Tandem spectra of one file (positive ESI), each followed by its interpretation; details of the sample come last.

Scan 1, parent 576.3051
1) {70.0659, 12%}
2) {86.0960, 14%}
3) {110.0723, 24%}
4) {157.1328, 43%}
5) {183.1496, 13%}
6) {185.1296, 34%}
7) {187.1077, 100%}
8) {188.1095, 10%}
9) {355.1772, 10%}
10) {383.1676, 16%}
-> Small ions: 86.0960 C5H12N+, 70.0659 C4H8N+. Retention time: 2.8 min.

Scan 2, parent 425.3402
1) {81.0715, 13%}
2) {95.0867, 7%} "C7H11+"
3) {105.0727, 7%}
4) {123.1156, 10%}
5) {133.1012, 7%} "C10H13+"
6) {159.1158, 8%}
7) {165.0905, 100%} "C10H13O2+"
8) {166.0943, 12%}
9) {191.1107, 9%}
10) {203.1067, 7%} "C13H15O2+"
-> Tentative composition C29H45O2+. Another ion of the same compound would help confirm this. Confidence 0.66. Retention time: 6.7 min.

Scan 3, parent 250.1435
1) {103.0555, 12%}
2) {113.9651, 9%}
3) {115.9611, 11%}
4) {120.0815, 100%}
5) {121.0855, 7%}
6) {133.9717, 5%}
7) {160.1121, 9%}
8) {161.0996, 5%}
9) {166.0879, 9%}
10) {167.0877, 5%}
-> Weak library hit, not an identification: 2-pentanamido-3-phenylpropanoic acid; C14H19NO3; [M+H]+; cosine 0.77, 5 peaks. Ranked ion formulas (unconfirmed): C14H20NO3+ 0.14. Small ions: 160.1121 C11H14N+, 120.0815 C8H10N+. Retention time: 4.2 min.

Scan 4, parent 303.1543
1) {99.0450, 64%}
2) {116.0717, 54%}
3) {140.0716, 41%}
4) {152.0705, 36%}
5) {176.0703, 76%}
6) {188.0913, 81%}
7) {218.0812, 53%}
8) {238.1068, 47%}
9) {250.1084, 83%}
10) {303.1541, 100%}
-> Small ions: 140.0716 C7H10NO2+, 99.0450 C5H7O2+. Retention time: 0.3 min.

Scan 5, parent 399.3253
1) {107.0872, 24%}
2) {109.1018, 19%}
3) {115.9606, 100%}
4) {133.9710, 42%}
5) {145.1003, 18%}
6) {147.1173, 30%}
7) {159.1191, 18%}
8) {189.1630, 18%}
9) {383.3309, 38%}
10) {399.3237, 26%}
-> Tentative composition C27H43O2+. Much of the strong signal is not assigned to this ion. Retention time: 6.3 min.

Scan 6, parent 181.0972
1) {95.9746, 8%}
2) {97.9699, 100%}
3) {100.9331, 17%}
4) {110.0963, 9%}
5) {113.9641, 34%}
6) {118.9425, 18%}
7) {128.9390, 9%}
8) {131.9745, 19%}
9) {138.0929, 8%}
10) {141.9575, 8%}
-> Tentative composition C9H13N2O2+. Much of the strong signal is not assigned to this ion. Retention time: 0.8 min.

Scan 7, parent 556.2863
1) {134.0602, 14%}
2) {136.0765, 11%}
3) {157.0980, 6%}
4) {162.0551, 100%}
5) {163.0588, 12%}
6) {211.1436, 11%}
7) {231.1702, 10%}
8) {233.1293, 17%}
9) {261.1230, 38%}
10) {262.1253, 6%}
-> Small ions: 157.0980 C7H13N2O2+, 136.0765 C8H10NO+. Retention time: 2.8 min.

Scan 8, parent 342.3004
1) {252.2691, 14%} "C17H34N+ (C3H6O3 lost)"
2) {264.2685, 100%} "C18H34N+ (C2H6O3 lost)"
3) {265.2730, 21%}
-> Likely the lipid Cer 20:1;O2 (C20H39NO3, [M+H]+). Confidence 0.79. Retention time: 7.1 min.

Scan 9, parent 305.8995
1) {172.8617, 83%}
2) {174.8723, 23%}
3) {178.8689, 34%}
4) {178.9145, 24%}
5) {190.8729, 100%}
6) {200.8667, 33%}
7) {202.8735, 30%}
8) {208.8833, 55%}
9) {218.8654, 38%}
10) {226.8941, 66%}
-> Reads as inorganic or metal-containing ion. Confidence 0.80. Retention time: 12.2 min.

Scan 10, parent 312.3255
1) {74.0621, 5%}
2) {88.0765, 10%} "C4H10NO+"
3) {95.0862, 6%} "C7H11+"
4) {102.0897, 6%}
5) {116.1079, 7%} "C6H14NO+"
6) {135.1186, 7%}
7) {312.3260, 100%} "precursor"
-> [M+H]+ of C20H41NO; a weak lead is Icosanamide, CCCCCCCCCCCCCCCCCCCC(N)=O or something close to it. Confidence 0.51. Retention time: 9.2 min.
Possible structures for C20H41NO [M+H]+ (probability): 42% Icosanamide, CCCCCCCCCCCCCCCCCCCC(N)=O; 58% something else

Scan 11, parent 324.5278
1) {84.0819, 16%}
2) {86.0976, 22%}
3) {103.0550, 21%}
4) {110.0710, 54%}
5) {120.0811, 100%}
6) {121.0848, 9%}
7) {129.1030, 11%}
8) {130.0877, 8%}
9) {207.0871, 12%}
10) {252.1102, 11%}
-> Small ions: 120.0811 C8H10N+, 110.0710 C5H8N3+, 103.0550 C8H7+. Retention time: 3.0 min.

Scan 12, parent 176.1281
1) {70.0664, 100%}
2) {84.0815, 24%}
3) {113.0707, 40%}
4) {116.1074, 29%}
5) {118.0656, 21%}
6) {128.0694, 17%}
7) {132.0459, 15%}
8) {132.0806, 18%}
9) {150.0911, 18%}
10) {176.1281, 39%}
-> Tentative composition C8H18NO3+. Retention time: 0.2 min.

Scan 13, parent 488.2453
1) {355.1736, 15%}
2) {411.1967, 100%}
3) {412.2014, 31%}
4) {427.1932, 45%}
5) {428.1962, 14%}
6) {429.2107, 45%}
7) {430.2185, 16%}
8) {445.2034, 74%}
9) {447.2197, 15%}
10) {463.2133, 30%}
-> No annotation. Retention time: 5.6 min.

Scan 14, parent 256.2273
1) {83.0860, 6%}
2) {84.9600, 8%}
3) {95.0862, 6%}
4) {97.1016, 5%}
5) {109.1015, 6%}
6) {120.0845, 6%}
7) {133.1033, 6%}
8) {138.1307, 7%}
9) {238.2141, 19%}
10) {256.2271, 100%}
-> Tentative composition C15H30NO2+. Retention time: 3.7 min.

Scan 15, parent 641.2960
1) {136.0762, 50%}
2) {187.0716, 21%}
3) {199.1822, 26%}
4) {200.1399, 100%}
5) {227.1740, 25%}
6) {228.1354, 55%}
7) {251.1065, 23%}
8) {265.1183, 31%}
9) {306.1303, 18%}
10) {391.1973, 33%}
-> Small ions: 136.0762 C8H10NO+. Retention time: 3.2 min.

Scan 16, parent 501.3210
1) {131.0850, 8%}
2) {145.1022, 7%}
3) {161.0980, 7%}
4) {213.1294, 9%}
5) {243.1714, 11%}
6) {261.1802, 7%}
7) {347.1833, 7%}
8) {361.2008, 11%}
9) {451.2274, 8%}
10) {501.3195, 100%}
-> Ion formula C30H45O6+; adduct and structure open. A better scan would help confirm this. Retention time: 5.5 min.

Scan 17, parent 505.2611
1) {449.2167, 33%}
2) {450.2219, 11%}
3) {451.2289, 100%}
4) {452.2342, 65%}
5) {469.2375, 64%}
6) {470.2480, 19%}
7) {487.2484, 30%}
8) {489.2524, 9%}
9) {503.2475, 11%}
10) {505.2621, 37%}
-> Ranked ion formulas (unconfirmed): C29H34FN4O3+ 0.10. Neutral losses: 3 H2O to 451.2289. Retention time: 6.1 min.

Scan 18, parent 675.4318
1) {222.1129, 3%} "C12H16NO3+"
2) {476.2839, 3%}
3) {490.2824, 3%} "C27H40NO7+"
4) {603.3718, 15%} "C30H52N4NaO7+ (C4H8O lost)"
5) {604.3715, 4%}
6) {675.4294, 100%} "precursor"
-> Likely formula C34H60N4O8 ([M+Na]+, ion C34H60N4NaO8+). Likely class: Peptidomimetics. A better scan would help confirm this. Confidence 0.86. Retention time: 7.9 min.
Possible structures for C34H60N4O8 [M+Na]+ (probability): 5% CC(C)CC1NC(=O)C(C(C)C)NC(=O)C(C(C)C)OC(=O)C(CC(C)C)N(C)C(=O)C(C(C)C)NC(=O)C(CC(C)C)OC1=O; 4% Sporidesmolide II, CCC(C)C1N=C(O)C(C(C)C)OC(=O)C(CC(C)C)N(C)C(=O)C(C(C)C)N=C(O)C(C(C)C)OC(=O)C(CC(C)C)N=C1O; 3% CC(C)CC1C(=O)OC(C(C)C)C(=O)NC(C(C)C)C(=O)N(C)C(CC(C)C)C(=O)OC(C(C)C)C(=O)NC(C(C)C)C(=O)N1C (in silico); 88% something else

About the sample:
Source: Acinonyx jubatus
Acquired on: maXis
Study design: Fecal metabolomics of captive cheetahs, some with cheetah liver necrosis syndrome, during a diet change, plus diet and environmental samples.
Health: healthy
Time: day 7 of diet change
Material: feces
Data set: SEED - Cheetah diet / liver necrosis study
